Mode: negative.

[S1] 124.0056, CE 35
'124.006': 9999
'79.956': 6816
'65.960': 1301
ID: Likely inorganic or metal-containing ion. A better scan would help confirm this. Confidence 0.77. It comes off at 794 s.

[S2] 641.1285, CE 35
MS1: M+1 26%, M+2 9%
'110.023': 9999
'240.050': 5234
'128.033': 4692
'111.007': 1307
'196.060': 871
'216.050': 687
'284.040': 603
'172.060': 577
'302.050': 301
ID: Ion formula C22H29N2O20-; adduct and structure open. This ion alone may not settle the call. It comes off at 752 s.

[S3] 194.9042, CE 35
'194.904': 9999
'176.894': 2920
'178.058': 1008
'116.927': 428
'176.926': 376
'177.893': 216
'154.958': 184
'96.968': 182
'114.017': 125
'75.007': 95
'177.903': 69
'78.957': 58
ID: Likely inorganic or metal-containing ion. Confidence 0.80. It comes off at 812 s.

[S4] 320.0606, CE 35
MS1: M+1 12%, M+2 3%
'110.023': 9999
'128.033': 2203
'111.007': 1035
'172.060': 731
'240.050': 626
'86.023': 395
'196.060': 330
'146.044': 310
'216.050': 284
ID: Best ion formula, uncertain: C11H14NO10-. This ion alone may not settle the call. It comes off at 745 s.

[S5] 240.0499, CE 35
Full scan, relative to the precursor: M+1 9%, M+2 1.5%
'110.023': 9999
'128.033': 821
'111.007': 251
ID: Ion formula C10H10NO6-; adduct and structure open. A better scan would help confirm this. It comes off at 752 s.

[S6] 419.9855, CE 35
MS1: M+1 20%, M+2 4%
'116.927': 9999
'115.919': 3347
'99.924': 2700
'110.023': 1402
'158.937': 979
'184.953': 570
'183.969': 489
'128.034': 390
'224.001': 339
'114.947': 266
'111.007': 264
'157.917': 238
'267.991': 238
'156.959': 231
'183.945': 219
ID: Likely inorganic or metal-containing ion. Confidence 0.80. It comes off at 758 s.

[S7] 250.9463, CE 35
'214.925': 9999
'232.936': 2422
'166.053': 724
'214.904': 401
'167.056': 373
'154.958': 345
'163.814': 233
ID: Likely inorganic or metal-containing ion. Confidence 0.80. It comes off at 822 s.

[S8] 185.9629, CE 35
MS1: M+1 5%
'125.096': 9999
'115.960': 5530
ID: Likely inorganic or metal-containing ion. A better scan would help confirm this. Confidence 0.78. It comes off at 822 s.

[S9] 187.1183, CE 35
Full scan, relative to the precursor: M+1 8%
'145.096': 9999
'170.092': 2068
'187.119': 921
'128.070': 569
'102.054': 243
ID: Tentatively Homoarginine, N=C(N)NCCCCC(N)C(=O)O (C7H16N4O2, [M-H]-). Some main peaks are unassigned, so the spectrum may be mixed. It comes off at 805 s.

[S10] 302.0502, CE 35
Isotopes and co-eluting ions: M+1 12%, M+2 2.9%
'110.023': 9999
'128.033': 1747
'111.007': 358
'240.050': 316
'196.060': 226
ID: Ion formula C11H12NO9-; adduct and structure open. This ion alone may not settle the call. It comes off at 771 s.

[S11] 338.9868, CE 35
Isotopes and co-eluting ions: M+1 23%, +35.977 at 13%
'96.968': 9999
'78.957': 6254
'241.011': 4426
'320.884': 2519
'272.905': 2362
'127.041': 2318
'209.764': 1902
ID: Precursor loses H3PO4 to 241.011. Low-mass fragments fit 127.041 C6H7O3-. It comes off at 815 s.

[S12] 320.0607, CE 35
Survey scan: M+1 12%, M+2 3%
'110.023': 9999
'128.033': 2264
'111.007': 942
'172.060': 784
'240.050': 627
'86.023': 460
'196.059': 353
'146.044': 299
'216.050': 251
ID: Best ion formula, uncertain: C11H14NO10-. This ion alone may not settle the call. It comes off at 771 s.

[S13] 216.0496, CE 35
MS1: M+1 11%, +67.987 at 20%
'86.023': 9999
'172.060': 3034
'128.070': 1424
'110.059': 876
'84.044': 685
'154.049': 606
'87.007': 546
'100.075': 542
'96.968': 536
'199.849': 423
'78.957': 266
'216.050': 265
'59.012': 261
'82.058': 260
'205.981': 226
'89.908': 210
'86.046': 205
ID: Ion C8H10NO6-, likely [M-H]- of C8H11NO6; structure open. It comes off at 761 s.

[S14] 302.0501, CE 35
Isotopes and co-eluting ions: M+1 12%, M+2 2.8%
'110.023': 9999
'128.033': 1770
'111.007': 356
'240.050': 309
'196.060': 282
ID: Ion formula C11H12NO9-; adduct and structure open. This ion alone may not settle the call. It comes off at 745 s.

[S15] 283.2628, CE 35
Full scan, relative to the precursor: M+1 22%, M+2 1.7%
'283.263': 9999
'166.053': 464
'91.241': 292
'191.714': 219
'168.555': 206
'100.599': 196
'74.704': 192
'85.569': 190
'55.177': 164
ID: Ion formula C18H35O2-; adduct and structure open. A better scan would help confirm this. It comes off at 798 s.

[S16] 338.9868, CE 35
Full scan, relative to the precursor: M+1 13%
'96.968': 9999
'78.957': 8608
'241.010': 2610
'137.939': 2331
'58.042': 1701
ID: Ion formula C6H13O12P2-; adduct and structure open. Some main peaks are unassigned, so the spectrum may be mixed. It comes off at 791 s.

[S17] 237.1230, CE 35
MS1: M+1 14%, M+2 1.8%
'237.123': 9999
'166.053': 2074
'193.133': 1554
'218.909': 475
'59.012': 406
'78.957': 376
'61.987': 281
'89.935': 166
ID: Best ion formula, uncertain: C12H17N2O3-. A better scan would help confirm this. It comes off at 808 s.

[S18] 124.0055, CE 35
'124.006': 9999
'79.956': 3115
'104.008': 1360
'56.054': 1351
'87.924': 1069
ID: Likely inorganic or metal-containing ion. A better scan would help confirm this. Confidence 0.77. The spectrum may be mixed. It comes off at 768 s.

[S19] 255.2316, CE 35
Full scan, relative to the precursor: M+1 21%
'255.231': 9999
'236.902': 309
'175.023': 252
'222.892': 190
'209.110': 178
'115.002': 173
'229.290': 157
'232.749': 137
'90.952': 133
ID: Best ion formula, uncertain: C16H31O2-. It comes off at 765 s.

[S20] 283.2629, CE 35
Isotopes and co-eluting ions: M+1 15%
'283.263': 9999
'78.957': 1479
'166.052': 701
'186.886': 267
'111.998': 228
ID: Ion formula C18H35O2-; adduct and structure open. It comes off at 822 s.

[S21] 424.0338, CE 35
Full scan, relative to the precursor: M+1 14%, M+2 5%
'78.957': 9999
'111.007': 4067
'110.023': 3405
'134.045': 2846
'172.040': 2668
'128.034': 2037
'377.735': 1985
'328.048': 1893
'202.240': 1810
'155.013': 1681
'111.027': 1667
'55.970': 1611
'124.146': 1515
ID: Likely inorganic or metal-containing ion. A better scan would help confirm this. Confidence 0.78. It comes off at 751 s.

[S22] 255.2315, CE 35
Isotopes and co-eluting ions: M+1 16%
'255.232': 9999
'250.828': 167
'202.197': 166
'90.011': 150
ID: Best ion formula, uncertain: C16H31O2-. It comes off at 742 s.

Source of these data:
Source: Mus musculus
MS platform: Thermo Q Exactive Orbitrap
Genotype: wild type dam
Treatment: 13C-glucose infusion of dam for 3 hours
Health: normal pregnancy (euglycemic)
Time: embryonic day 15
Material: fetal brain
Data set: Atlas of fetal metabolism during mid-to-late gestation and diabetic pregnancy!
